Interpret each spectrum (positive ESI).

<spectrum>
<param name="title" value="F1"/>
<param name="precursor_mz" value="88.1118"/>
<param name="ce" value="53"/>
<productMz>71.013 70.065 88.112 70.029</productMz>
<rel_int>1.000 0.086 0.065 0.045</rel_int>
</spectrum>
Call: Tentative composition C5H14N+. Some main peaks are unassigned, so the spectrum may be mixed. The spectrum may be mixed. Retention time: 22 s.

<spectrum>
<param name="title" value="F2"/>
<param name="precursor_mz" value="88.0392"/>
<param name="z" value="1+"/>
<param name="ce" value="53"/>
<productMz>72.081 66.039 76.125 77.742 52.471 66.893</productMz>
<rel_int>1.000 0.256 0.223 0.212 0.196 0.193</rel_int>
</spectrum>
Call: Ion formula C3H6NO2+; adduct and structure open. Some main peaks are unassigned, so the spectrum may be mixed. Retention time: 28 s.

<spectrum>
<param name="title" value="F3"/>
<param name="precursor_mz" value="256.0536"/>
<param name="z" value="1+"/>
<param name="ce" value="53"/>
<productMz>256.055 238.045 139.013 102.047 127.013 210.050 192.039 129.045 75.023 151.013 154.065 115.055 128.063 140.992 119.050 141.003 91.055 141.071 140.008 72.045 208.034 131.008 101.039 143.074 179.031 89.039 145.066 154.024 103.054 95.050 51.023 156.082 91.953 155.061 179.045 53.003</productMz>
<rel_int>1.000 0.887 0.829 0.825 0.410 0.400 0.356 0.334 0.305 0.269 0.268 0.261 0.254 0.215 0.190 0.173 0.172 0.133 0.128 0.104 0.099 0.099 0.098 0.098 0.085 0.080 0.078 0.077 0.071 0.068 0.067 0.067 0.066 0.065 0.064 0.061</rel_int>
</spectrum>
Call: Neutral losses: H2O to 238.045, CH2O2 to 210.050, CH2O2 + H2O to 192.039, C5H7NO3 to 127.013. Formula: undetermined. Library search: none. Retention time: 84 s.

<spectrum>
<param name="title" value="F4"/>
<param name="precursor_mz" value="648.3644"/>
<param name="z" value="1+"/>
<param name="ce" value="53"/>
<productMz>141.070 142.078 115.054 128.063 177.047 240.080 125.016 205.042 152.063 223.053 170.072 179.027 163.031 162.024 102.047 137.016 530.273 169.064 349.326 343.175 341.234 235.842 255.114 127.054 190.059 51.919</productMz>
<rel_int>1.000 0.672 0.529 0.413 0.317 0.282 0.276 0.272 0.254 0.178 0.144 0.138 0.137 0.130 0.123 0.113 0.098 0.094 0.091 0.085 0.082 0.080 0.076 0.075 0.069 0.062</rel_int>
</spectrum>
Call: Formula: undetermined. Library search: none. Retention time: 97 s.

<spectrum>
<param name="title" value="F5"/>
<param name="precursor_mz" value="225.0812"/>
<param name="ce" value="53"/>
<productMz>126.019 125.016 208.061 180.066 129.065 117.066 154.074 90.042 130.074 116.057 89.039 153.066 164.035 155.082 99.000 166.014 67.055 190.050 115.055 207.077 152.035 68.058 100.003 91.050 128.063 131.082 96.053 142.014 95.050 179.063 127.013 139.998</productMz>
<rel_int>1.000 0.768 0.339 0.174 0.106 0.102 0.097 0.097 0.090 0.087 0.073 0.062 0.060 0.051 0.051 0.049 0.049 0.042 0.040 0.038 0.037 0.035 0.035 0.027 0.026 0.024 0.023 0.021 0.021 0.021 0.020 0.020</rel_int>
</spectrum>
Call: Formula: undetermined. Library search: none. The spectrum may be mixed. Retention time: 123 s.

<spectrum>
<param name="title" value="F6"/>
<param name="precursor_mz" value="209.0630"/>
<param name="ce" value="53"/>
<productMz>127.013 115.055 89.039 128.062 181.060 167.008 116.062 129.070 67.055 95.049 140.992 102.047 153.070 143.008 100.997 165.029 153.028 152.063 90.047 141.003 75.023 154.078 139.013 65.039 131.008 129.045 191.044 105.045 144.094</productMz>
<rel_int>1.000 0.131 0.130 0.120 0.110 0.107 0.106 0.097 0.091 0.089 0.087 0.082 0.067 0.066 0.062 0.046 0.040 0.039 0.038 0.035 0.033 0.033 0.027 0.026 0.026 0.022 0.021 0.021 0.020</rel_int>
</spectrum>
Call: Formula: undetermined. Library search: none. The spectrum may be mixed. Retention time: 136 s.

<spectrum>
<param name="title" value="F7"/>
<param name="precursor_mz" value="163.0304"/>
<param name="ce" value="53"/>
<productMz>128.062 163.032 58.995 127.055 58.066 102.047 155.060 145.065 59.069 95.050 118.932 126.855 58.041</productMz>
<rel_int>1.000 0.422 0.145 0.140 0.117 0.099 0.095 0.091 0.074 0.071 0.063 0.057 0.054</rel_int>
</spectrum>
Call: Tentative composition C10H8Cl+. A better scan would help confirm this. (p = 0.77). Retention time: 224 s.
Annotated peaks: 163.032 C10H8Cl+ (precursor) | 128.062 C10H8+• | 127.055 C10H7+ (HCl lost)
Possible structures for C10H7Cl [M+H]+ (probability): 1-chloro-4-cyclobut-2-yn-1-ylbenzene, Clc1ccc(C2C#CC2)cc1 9% | 3-chloro-2H-naphthalene, ClC1=C=c2ccccc2=CC1 4% | 2-chloro-1H-naphthalene, ClC1=CC=C2C=C=CC=C2C1 4% | none of these 83%

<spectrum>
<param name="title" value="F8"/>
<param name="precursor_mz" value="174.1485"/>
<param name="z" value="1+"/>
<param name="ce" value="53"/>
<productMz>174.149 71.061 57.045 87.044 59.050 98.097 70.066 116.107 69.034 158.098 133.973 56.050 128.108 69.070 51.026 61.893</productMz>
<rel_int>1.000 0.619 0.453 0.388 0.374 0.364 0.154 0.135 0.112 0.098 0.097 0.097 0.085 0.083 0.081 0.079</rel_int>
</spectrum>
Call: Ion formula C9H20NO2+; adduct and structure open. (p = 0.92). Retention time: 432 s.
Annotated peaks: 174.149 C9H20NO2+ (precursor) | 128.108 C7H14NO+ (C2H6O lost) | 116.107 C6H14NO+ (C3H6O lost) | 98.097 C6H12N+ (C3H8O2 lost) | 87.044 C4H7O2+ (C5H13N lost) | 70.066 C4H8N+ | 69.070 C5H9+ | 69.034 C4H5O+ | 59.050 C3H7O+ | 56.050 C3H6N+
Possible structures for C9H21NO3 [M+H-H2O]+ (probability): Triisopropanolamine, CC(O)CN(CC(C)O)CC(C)O 30% | none of these 70%

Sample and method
Source: Rattus norvegicus
Mass spectrometer: Thermo Q Exactive Orbitrap
Run details: treatment: vehicle (saline); time: 3 weeks treatment; health: control (group housed); material: serum; chromatography: HILIC; SeQuant ZIC-HILIC (150 x 2.1mm,5um); group: Control
Study: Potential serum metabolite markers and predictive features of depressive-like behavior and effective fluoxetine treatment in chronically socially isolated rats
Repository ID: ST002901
